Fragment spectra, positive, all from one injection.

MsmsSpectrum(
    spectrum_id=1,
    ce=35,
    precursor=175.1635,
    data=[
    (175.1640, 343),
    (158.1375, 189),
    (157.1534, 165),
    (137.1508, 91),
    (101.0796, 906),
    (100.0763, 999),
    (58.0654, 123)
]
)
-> Composition C8H20N3O+; not identified further. The selected precursor is its M+1 isotope peak. Retention 21.0 min.

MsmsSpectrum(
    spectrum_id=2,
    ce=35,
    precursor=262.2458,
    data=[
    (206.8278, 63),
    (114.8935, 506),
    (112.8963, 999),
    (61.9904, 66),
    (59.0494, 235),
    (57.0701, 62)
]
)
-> Composition C15H33O3+; not identified further. The selected precursor is its M+1 isotope peak. Retention 21.0 min.

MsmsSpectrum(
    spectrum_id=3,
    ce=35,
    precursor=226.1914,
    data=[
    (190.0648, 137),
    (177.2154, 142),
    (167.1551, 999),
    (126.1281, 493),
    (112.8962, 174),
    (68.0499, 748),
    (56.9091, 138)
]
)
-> Formula candidates: C12H24N3O+, score 0.67. If right, neutral C12H23N3O, [M+H]+. Assuming C12H24N3O+: fragments: 167.1551 C10H19N2+, 126.1281 C8H16N+, 68.0499 C4H6N+. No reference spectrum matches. Retention 21.0 min.

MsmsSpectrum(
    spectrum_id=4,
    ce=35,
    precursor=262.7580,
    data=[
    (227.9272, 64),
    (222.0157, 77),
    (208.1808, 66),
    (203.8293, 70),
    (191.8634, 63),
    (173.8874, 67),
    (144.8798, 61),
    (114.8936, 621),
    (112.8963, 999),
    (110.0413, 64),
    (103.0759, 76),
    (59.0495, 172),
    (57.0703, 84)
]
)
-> Likely inorganic or metal-containing ion. A better scan would help confirm this. Confidence 0.78. The spectrum may be mixed. Retention 21.0 min.

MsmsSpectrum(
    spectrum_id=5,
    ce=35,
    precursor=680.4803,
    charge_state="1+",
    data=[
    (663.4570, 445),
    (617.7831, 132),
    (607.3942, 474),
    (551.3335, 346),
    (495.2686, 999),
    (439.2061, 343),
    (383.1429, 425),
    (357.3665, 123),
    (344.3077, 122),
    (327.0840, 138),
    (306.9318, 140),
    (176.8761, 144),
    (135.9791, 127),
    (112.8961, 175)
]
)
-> C42H67NO4P+; most likely C42H63O4P as [M+NH4]+. No structure assigned. Confidence 0.83. Retention 21.0 min.
Peak formulas, by exact mass: 663.4570 = C42H64O4P+ loss of NH3; 607.3942 = C38H56O4P+ loss of C4H11N; 495.2686 = C30H40O4P+; 439.2061 = C26H32O4P+; 383.1429 = C22H24O4P+; 344.3077 = C24H40O+•
Chance of each structure for C42H63O4P [M+NH4]+: Tris(2,4-di-tert-butylphenyl)phosphate, CC(C)(C)c1ccc(OP(=O)(Oc2ccc(C(C)(C)C)cc2C(C)(C)C)Oc2ccc(C(C)(C)C)cc2C(C)(C)C)c(C(C)(C)C)c1 (30%); other (70%)

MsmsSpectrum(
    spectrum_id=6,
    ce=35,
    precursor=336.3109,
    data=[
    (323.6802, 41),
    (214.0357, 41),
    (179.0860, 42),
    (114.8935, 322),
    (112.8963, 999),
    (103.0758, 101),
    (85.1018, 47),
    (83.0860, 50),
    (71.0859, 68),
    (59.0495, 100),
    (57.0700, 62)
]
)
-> Best ion formula, uncertain: C18H42NO4+. Much of the strong signal is not assigned to this ion. The spectrum may be mixed. Retention 21.0 min.

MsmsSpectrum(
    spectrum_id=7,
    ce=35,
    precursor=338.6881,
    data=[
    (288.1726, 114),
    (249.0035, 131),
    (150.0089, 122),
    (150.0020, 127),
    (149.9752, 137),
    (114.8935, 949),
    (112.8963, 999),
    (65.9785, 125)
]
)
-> Likely inorganic or metal-containing ion. Confidence 0.80. Retention 21.0 min.

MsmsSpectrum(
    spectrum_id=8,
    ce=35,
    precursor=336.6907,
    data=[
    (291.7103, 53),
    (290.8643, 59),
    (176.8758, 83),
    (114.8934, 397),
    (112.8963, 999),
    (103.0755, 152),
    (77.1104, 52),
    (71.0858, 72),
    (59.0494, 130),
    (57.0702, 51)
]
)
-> Likely inorganic or metal-containing ion. Confidence 0.80. Retention 21.0 min.

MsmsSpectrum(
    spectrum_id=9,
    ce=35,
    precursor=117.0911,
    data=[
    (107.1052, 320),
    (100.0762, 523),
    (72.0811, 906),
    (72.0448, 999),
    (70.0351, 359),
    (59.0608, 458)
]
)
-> Best ion formula, uncertain: C6H13O2+. May be an in-source fragment. Much of the strong signal is not assigned to this ion. Retention 21.0 min.

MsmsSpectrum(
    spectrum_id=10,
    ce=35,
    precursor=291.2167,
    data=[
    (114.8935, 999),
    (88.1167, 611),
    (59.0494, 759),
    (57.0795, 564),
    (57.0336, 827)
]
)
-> Best ion formula, uncertain: C15H31O5+. Much of the strong signal is not assigned to this ion. Retention 21.0 min.

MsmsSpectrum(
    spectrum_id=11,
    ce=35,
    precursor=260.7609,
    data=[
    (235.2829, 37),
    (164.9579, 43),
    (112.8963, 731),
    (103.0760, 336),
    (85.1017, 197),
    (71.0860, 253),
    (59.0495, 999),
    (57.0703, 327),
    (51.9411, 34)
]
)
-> No formula scored well. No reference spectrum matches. The spectrum may be mixed. Retention 21.0 min.

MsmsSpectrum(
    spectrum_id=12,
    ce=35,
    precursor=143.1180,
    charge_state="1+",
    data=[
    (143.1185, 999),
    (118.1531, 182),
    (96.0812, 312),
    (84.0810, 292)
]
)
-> C7H15N2O+; most likely C7H14N2O as [M+H]+. No structure assigned. Confidence 0.82. Retention 21.0 min.
Peak formulas, by exact mass: 143.1185 = precursor; 96.0812 = C6H10N+ loss of CH5NO; 84.0810 = C5H10N+ loss of C2H5NO
Chance of each structure for C7H14N2O [M+H]+: N-methoxy-1-[(2S)-4-methylpyrrolidin-2-yl]methanimine, CON=CC1CC(C)CN1 (28%); OCC12CNCC1CNC2 (5%); 3,8-diazabicyclo[3.2.1]octan-2-ylmethanol, OCC1NCC2CCC1N2 (3%); other (64%)

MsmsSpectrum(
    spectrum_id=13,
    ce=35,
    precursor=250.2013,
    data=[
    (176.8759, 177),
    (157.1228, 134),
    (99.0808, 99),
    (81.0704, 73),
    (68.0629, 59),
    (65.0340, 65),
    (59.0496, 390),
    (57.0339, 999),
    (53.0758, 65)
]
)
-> Best ion formula, uncertain: C12H28NO4+. Confidence 0.67. Retention 21.0 min.
Peak formulas, by exact mass: 157.1228 = C9H17O2+ loss of C3H11NO2; 99.0808 = C6H11O+; 81.0704 = C6H9+; 59.0496 = C3H7O+; 57.0339 = C3H5O+
Chance of each structure for C12H24O4 [M+NH4]+: C=CCOCC(C)OCC(C)OCC(C)O (31%); 2-[2-(2-prop-2-enoxypropoxy)propoxy]propan-1-ol, C=CCOC(C)COC(C)COC(C)CO (5%); other (64%)

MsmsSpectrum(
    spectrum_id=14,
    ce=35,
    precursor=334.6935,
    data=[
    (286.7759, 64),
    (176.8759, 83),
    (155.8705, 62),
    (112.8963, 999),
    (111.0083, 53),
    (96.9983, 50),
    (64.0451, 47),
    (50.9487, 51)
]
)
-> Likely inorganic or metal-containing ion. Confidence 0.65. Retention 21.0 min.

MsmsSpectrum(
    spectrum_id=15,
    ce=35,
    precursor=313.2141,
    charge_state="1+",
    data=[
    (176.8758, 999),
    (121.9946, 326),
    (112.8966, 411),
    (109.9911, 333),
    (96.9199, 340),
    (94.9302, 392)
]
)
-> Composition C16H34KO3+; not identified further. This ion alone may not settle the call. Much of the strong signal is not assigned to this ion. Retention 21.0 min.

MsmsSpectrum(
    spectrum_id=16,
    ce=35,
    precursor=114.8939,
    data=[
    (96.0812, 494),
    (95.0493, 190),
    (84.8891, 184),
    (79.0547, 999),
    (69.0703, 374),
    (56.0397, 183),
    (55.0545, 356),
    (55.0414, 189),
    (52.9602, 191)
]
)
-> No formula scored well. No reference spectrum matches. Retention 21.0 min.

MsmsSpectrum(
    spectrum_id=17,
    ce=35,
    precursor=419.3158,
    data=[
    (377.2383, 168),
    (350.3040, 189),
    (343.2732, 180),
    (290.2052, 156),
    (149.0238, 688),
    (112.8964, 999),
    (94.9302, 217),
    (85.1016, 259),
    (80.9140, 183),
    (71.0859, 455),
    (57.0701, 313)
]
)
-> Composition C26H43O4+; not identified further. A better scan would help confirm this. Much of the strong signal is not assigned to this ion. Retention 21.0 min.

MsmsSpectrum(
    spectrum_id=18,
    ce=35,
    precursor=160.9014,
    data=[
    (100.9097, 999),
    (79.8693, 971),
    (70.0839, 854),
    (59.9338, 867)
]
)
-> Likely inorganic or metal-containing ion. Confidence 0.65. Retention 21.0 min.

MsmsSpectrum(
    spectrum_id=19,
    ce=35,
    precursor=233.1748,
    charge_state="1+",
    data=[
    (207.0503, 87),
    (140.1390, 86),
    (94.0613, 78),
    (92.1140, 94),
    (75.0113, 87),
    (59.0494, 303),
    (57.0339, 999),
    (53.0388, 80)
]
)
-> Best ion formula, uncertain: C12H25O4+. Confidence 0.87. Retention 21.0 min.
Peak formulas, by exact mass: 59.0494 = C3H7O+; 57.0339 = C3H5O+; 53.0388 = C4H5+

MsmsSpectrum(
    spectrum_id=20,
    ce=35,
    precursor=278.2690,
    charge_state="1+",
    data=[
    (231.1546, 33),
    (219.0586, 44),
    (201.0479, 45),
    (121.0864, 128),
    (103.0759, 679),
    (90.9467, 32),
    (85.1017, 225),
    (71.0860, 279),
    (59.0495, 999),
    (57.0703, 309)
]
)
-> [M+NH4]+ of C15H32O3; a weak lead is 1-[2-(2-methoxyethoxy)ethoxy]decane, CCCCCCCCCCOCCOCCOC or something close to it. Likely class: Organooxygen compounds. Confidence 0.52. Retention 21.0 min.
Peak formulas, by exact mass: 121.0864 = C5H13O3+; 103.0759 = C5H11O2+; 85.1017 = C6H13+; 71.0860 = C5H11+; 59.0495 = C3H7O+; 57.0703 = C4H9+
Chance of each structure for C15H32O3 [M+NH4]+: 1-[2-(2-methoxyethoxy)ethoxy]decane, CCCCCCCCCCOCCOCCOC (52%); 2-(1-decoxypropan-2-yloxy)ethanol, CCCCCCCCCCOCC(C)OCCO (4%); other (44%)

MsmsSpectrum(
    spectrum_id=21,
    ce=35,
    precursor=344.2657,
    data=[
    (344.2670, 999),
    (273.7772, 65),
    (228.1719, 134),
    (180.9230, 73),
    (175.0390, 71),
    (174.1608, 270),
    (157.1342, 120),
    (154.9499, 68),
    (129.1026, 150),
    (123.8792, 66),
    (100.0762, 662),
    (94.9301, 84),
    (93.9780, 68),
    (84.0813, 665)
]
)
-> No formula scored well. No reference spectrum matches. Retention 21.0 min.

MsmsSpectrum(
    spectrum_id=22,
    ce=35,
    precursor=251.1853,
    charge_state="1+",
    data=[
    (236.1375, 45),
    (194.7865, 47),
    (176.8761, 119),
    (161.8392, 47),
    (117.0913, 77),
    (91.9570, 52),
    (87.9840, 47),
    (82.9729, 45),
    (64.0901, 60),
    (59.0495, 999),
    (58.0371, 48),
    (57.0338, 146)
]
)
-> Tentatively Tetrapropylene glycol, CC(O)COC(C)COC(C)COC(C)CO (C12H26O5, [M+H]+). A better scan would help confirm this. Confidence 0.59. Retention 21.0 min.
Peak formulas, by exact mass: 117.0913 = C6H13O2+; 59.0495 = C3H7O+; 57.0338 = C3H5O+
Chance of each structure for C12H26O5 [M+H]+: Tetrapropylene glycol, CC(O)COC(C)COC(C)COC(C)CO (59%); CC(O)COC(C)COCC(C)OCC(C)O (6%); CCC(O)OC(C)COCC(C)OC(O)CC (3%); other (32%)

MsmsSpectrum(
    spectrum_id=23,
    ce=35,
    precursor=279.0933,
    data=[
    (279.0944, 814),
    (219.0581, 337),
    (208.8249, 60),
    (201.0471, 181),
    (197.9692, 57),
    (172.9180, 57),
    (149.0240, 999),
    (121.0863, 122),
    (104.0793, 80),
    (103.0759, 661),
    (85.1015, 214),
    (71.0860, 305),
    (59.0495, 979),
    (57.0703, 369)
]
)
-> Best ion formula, uncertain: C18H16OP+. Retention 21.0 min.

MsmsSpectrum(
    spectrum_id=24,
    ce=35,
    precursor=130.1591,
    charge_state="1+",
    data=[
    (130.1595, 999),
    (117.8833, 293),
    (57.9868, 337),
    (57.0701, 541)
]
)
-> Composition C8H20N+; not identified further. Retention 21.0 min.

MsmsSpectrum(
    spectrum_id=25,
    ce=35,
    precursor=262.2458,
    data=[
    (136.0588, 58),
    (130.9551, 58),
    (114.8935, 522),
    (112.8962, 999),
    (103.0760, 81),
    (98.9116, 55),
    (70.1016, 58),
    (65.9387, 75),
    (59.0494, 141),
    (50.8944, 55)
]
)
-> Composition C15H33O3+; not identified further. The selected precursor is its M+1 isotope peak. Retention 21.0 min.

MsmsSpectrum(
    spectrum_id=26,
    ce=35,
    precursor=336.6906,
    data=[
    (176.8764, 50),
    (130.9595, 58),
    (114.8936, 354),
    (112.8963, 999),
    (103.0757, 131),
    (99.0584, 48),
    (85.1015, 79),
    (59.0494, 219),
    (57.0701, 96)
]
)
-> Likely inorganic or metal-containing ion. Confidence 0.80. Retention 21.1 min.

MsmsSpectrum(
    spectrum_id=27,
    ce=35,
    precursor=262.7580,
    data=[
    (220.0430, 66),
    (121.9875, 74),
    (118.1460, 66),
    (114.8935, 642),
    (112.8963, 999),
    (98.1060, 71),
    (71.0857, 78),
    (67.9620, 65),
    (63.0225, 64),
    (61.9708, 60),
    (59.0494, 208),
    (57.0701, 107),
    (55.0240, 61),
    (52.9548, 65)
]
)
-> Likely inorganic or metal-containing ion. A better scan would help confirm this. Confidence 0.78. The spectrum may be mixed. Retention 21.1 min.

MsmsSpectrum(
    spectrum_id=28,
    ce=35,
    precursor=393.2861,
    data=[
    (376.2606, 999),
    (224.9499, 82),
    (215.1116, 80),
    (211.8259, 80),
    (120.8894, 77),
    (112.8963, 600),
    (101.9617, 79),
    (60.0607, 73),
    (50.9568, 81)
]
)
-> Best ion formula, uncertain: C21H37N4O3+. A better scan would help confirm this. Confidence 0.85. Retention 21.1 min.
Peak formulas, by exact mass: 376.2606 = C21H34N3O3+ loss of NH3

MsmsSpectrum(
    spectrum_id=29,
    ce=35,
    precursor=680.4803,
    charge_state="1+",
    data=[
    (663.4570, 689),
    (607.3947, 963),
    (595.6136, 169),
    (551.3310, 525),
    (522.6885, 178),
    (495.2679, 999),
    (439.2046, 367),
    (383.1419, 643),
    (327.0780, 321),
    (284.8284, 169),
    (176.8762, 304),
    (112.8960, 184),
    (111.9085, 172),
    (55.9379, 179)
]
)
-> Tentatively Tris(2,4-di-tert-butylphenyl)phosphate, CC(C)(C)c1ccc(OP(=O)(Oc2ccc(C(C)(C)C)cc2C(C)(C)C)Oc2ccc(C(C)(C)C)cc2C(C)(C)C)c(C(C)(C)C)c1 (C42H63O4P, [M+NH4]+). Confidence 0.50. Retention 21.1 min.
Peak formulas, by exact mass: 663.4570 = C42H64O4P+ loss of NH3; 607.3947 = C38H56O4P+ loss of C4H11N; 551.3310 = C34H48O4P+; 495.2679 = C30H40O4P+; 439.2046 = C26H32O4P+; 383.1419 = C22H24O4P+
Chance of each structure for C42H63O4P [M+NH4]+: Tris(2,4-di-tert-butylphenyl)phosphate, CC(C)(C)c1ccc(OP(=O)(Oc2ccc(C(C)(C)C)cc2C(C)(C)C)Oc2ccc(C(C)(C)C)cc2C(C)(C)C)c(C(C)(C)C)c1 (50%); other (50%)

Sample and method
Source: Vibrio cholerae
Mass spectrometer: Thermo Fusion Orbitrap
Sample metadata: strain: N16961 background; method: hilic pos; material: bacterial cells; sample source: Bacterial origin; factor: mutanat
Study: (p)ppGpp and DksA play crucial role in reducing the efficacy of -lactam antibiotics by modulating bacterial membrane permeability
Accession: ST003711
